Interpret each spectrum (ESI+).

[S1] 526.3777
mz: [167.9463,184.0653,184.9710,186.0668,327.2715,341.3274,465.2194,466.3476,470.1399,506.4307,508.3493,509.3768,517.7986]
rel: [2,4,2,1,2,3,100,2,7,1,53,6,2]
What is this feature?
Best ion formula, uncertain: C26H55NO7P+. What was isolated is the M+2 isotope of that ion. Elutes at 1353 s.

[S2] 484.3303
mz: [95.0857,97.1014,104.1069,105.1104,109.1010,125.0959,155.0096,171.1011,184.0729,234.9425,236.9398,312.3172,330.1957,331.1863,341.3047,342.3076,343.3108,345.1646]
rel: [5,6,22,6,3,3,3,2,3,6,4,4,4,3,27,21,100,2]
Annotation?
Losses from the precursor: C2H8NO4P to 343.3108. By mass alone: 104.1069 C5H14NO+, 97.1014 C7H13+. Possible markers: 104.1069 (choline). Elutes at 1359 s.

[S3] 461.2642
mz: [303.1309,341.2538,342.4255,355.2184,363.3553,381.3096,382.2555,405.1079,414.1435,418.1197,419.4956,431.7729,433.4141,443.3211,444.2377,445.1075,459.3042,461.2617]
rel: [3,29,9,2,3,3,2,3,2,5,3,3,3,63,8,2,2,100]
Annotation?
Ion formula C21H43NaO7P+; adduct and structure open. This scan alone may not settle the call. Elutes at 1364 s.

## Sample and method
Species: Homo sapiens
Mass spectrometer: LTQ Orbitrap Velos
Method: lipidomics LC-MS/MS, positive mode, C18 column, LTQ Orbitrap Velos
Time: 7 h
Treatment: pandemic H1N1 influenza virus (Cal04)
Material: cultured lung cells, lipid extract
Strain: Calu-3
Extract: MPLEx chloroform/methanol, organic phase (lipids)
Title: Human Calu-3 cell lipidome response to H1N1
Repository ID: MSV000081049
